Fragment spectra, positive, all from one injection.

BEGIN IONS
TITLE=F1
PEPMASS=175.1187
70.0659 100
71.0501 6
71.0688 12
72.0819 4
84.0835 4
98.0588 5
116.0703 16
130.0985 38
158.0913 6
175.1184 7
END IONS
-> Likely Arginine, NC(N)=NCCCC(N)C(=O)O (C6H14N4O2, [M+H]+). Likely class: Carboxylic acids and derivatives. Estimated probability 0.85. Retention time: 0.2 min.
Structure candidates for C6H14N4O2 [M+H]+, most likely first: Arginine, NC(N)=NCCCC(N)C(=O)O, p=85% | other, p=15%
Peaks: 70.0659: C4H8N+ | 71.0501: C4H7O+ | 116.0703: C5H10NO2+ | 130.0985: C5H12N3O+ | 158.0913: C6H12N3O2+ | 175.1184: C6H15N4O2+ precursor

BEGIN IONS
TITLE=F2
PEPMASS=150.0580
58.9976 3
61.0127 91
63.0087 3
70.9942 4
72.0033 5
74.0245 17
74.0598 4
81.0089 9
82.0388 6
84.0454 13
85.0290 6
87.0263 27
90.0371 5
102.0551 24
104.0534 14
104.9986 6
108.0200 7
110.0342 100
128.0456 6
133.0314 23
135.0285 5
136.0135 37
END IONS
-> The ion is C5H12NO2S+. Much of the strong signal is not assigned to this ion. Retention time: 0.3 min.

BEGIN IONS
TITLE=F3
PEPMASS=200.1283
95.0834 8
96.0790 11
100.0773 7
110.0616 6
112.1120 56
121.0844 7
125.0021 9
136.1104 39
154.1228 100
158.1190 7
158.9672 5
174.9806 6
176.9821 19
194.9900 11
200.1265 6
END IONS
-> Best ion formula, uncertain: C10H18NO3+. The call may need more than this one scan. Estimated probability 0.78. Retention time: 4.2 min.
Peaks: 112.1120: C7H14N+ | 154.1228: C9H16NO+ | 200.1265: C10H18NO3+ precursor

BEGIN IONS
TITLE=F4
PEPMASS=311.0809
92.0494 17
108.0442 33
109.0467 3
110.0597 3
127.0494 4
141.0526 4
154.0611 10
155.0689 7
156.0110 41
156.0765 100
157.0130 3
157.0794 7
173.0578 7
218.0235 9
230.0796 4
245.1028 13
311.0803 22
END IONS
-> Likely Sulfadimethoxine, COc1cc(NS(=O)(=O)c2ccc(N)cc2)nc(OC)n1 (C12H14N4O4S, [M+H]+). Likely class: Benzene and substituted derivatives. Estimated probability 0.79. Retention time: 4.4 min.
Structure candidates for C12H14N4O4S [M+H]+, most likely first: Sulfadimethoxine, COc1cc(NS(=O)(=O)c2ccc(N)cc2)nc(OC)n1, p=79% | sulphamoprine, COc1cc(OC)nc(NS(=O)(=O)c2ccc(N)cc2)n1, p=9% | Sulfadoxine, COc1ncnc(NS(=O)(=O)c2ccc(N)cc2)c1OC, p=5% | other, p=7%
Peaks: 92.0494: C6H6N+ | 108.0442: C6H6NO+ | 154.0611: C6H8N3O2+ | 156.0110: C6H6NO2S+ | 156.0765: C6H10N3O2+ | 218.0235: C6H8N3O4S+ | 245.1028: C12H13N4O2+ | 311.0803: C12H15N4O4S+ precursor

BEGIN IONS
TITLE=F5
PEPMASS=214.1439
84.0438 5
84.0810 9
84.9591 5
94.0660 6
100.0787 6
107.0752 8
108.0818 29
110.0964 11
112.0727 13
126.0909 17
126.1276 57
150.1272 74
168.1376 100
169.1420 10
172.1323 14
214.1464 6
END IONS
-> Tentatively 4-methyl-2-[[(Z)-4-oxopent-2-en-2-yl]amino]pentanoic acid, CC(=O)C=C(C)NC(CC(C)C)C(=O)O or a related isomer (C11H19NO3, [M+H]+). Likely class: Carboxylic acids and derivatives. Estimated probability 0.52. Retention time: 4.7 min.
Structure candidates for C11H19NO3 [M+H]+, most likely first: 4-methyl-2-[[(Z)-4-oxopent-2-en-2-yl]amino]pentanoic acid, CC(=O)C=C(C)NC(CC(C)C)C(=O)O, p=52% | 2-acetamido-3-propylhex-2-enoic acid, CCCC(CCC)=C(NC(C)=O)C(=O)O, p=6% | N-methyl-N-[(3R)-5-methyl-2-oxohexan-3-yl]-2-oxopropanamide, CC(=O)C(=O)N(C)C(CC(C)C)C(C)=O, p=4% | other, p=38%
Peaks: 84.0438: C4H6NO+ | 84.0810: C5H10N+ | 94.0660: C6H8N+ | 108.0818: C7H10N+ | 110.0964: C7H12N+ | 126.0909: C7H12NO+ | 126.1276: C8H16N+ | 150.1272: C10H16N+ | 168.1376: C10H18NO+ | 172.1323: C9H18NO2+

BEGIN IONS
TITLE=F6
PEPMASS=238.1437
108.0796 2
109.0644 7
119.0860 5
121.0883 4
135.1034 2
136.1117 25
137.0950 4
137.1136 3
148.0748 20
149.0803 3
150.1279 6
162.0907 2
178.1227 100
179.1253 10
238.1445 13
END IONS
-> Ion C13H20NO3+, likely [M+H]+ of C13H19NO3; structure open. Estimated probability 0.85. Retention time: 5.5 min.
Peaks: 109.0644: C7H9O+ | 119.0860: C9H11+ | 136.1117: C9H14N+ | 137.0950: C9H13O+ | 148.0748: C9H10NO+ | 150.1279: C10H16N+ | 178.1227: C11H16NO+ | 238.1445: C13H20NO3+ precursor

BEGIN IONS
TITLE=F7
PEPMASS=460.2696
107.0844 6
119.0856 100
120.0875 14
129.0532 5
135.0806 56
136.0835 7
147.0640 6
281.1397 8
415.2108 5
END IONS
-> Small ions: 119.0856 C9H11+. No confident formula. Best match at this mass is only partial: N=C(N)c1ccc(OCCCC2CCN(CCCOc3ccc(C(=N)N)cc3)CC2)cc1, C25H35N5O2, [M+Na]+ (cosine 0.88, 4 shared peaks). Retention time: 6.3 min.

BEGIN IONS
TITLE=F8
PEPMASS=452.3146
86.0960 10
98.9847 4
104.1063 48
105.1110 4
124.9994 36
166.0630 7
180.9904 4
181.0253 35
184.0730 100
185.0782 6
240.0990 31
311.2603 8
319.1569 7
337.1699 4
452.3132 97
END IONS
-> Ion C22H47NO6P+, likely [M+H]+ of C22H46NO6P; structure open. Likely class: Glycerophospholipids. Estimated probability 0.94. Retention time: 6.5 min.
Peaks: 86.0960: C5H12N+ | 104.1063: C5H14NO+ | 124.9994: C2H6O4P+ | 166.0630: C5H13NO3P+ | 181.0253: C5H10O5P+ | 184.0730: C5H15NO4P+ | 240.0990: C8H19NO5P+ | 452.3132: C22H47NO6P+ precursor

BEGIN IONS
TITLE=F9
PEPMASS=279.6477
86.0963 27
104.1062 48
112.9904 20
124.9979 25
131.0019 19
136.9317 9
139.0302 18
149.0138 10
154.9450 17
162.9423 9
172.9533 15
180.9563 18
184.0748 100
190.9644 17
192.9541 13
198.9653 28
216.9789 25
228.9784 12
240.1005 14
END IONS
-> No confident formula. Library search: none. Retention time: 6.8 min.

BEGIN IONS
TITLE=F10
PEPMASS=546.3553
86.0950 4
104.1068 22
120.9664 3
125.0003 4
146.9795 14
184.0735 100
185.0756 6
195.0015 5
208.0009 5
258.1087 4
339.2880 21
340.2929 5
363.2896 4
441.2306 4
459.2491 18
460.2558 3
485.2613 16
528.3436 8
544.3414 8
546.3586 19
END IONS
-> Ion C28H53NO7P+, likely [M+H]+ of C28H52NO7P; structure open. Likely class: Glycerophospholipids. Estimated probability 0.95. Retention time: 7.1 min.
Peaks: 104.1068: C5H14NO+ | 125.0003: C2H6O4P+ | 184.0735: C5H15NO4P+ | 208.0009: C5H7NO6P+ | 258.1087: C8H21NO6P+ | 339.2880: C21H39O3+ | 363.2896: C23H39O3+ | 459.2491: C23H40O7P+ | 528.3436: C28H51NO6P+ | 546.3586: C28H53NO7P+ precursor

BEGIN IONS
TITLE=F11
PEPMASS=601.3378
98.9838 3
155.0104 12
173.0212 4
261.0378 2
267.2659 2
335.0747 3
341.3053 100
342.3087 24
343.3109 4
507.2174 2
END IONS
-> Probably LPI 18:0, C27H53O12P, as [M+H]+. Estimated probability 0.78. Retention time: 7.4 min.
Peaks: 155.0104: C3H8O5P+ | 341.3053: C21H41O3+

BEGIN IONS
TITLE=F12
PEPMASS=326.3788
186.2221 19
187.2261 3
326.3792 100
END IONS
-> [M]+ of C22H48N: Didecyl-dimethylammonium, CCCCCCCCCC[N+](C)(C)CCCCCCCCCC, or an isomer much like it. Likely class: Organonitrogen compounds. Estimated probability 0.96. Retention time: 7.9 min.
Structure candidates for C22H48N [M]+, most likely first: Didecyl-dimethylammonium, CCCCCCCCCC[N+](C)(C)CCCCCCCCCC, p=96% | other, p=4%
Peaks: 186.2221: C12H28N+ | 326.3792: C22H48N+ precursor

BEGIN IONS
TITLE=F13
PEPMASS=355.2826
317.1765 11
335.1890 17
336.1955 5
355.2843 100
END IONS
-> Best ion formula, uncertain: C21H39O4+. This scan alone may not settle the call. Retention time: 8.2 min.

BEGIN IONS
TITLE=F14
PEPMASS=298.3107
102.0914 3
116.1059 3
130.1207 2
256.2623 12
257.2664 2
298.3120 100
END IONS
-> Ion C19H40NO+, likely [M+H]+ of C19H39NO; structure open. Likely class: Fatty Acyls. Estimated probability 0.91. Retention time: 9.3 min.
Structure candidates for C19H39NO [M+H]+, most likely first: Hexadecanoic acid propylamide, CCCCCCCCCCCCCCCC(=O)NCCC, p=30% | Palmitoylisopropylamide, CCCCCCCCCCCCCCCC(=O)NC(C)C, p=5% | other, p=65%
Peaks: 102.0914: C5H12NO+ | 116.1059: C6H14NO+ | 256.2623: C16H34NO+ | 298.3120: C19H40NO+ precursor

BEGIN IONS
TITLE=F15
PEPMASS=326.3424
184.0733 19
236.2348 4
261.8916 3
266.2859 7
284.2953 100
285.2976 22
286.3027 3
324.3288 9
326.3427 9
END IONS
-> The ion is C21H44NO+. This scan alone may not settle the call. Estimated probability 0.96. Retention time: 9.9 min.
Peaks: 284.2953: C18H38NO+ | 326.3427: C21H44NO+ precursor

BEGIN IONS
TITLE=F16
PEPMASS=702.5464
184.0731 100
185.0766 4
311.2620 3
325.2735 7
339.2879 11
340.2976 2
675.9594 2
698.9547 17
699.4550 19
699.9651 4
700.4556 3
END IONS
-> Best ion formula, uncertain: C39H77NO7P+. Likely class: Glycerophospholipids. This scan alone may not settle the call. Estimated probability 0.88. Retention time: 9.9 min.
Peaks: 184.0731: C5H15NO4P+ | 325.2735: C20H37O3+ | 339.2879: C21H39O3+

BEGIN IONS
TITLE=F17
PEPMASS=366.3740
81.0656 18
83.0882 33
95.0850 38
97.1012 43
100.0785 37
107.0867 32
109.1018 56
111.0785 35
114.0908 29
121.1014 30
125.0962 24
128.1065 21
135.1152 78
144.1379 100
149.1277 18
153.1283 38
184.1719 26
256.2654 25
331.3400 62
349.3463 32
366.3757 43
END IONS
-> The ion is C24H48NO+. Estimated probability 0.95. Retention time: 10.3 min.
Peaks: 95.0850: C7H11+ | 97.1012: C7H13+ | 109.1018: C8H13+ | 114.0908: C6H12NO+ | 121.1014: C9H13+ | 125.0962: C8H13O+ | 128.1065: C7H14NO+ | 144.1379: C8H18NO+ | 153.1283: C10H17O+ | 349.3463: C24H45O+ | 366.3757: C24H48NO+ precursor

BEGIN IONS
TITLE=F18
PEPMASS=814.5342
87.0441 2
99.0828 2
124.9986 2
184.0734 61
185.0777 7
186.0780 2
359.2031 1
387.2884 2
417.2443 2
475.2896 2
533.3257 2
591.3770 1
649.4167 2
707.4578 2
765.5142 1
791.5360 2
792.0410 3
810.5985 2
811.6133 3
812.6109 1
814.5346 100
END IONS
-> Best ion formula, uncertain: C47H77NO8P+. This scan alone may not settle the call. Estimated probability 0.78. Retention time: 10.6 min.
Peaks: 184.0734: C5H15NO4P+ | 814.5346: C47H77NO8P+ precursor

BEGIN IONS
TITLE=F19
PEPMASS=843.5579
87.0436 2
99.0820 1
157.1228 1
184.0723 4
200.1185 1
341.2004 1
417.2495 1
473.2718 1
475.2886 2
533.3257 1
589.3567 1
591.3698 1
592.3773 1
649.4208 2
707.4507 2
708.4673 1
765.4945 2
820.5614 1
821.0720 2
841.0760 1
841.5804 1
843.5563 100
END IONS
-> Small ions: 157.1228 C9H17O2+, 87.0436 C4H7O2+. No confident formula. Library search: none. Retention time: 10.8 min.

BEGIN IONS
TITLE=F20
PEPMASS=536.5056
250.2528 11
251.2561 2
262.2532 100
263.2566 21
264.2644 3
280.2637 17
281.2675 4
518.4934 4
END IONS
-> Tentatively the lipid Cer 34:2;O2 (C34H65NO3, [M+H]+). Estimated probability 0.54. Retention time: 10.9 min.
Peaks: 250.2528: C17H32N+ | 262.2532: C18H32N+ | 280.2637: C18H34NO+ | 518.4934: C34H64NO2+

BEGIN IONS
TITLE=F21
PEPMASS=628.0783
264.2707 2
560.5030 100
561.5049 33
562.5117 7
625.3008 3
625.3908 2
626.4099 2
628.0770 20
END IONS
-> Reads as inorganic or metal-containing ion. Estimated probability 0.80. Retention time: 11.4 min.

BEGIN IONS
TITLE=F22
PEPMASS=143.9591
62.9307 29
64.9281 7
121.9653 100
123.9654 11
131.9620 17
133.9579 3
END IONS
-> Reads as inorganic or metal-containing ion. Estimated probability 0.80. Retention time: 11.6 min.

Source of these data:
Source given for the study: food metagenome
Mass spectrometer: maXis
Method: dilution 5x
Material: spleen 6
Project: GFOP - subsets - Qemistree
Accession: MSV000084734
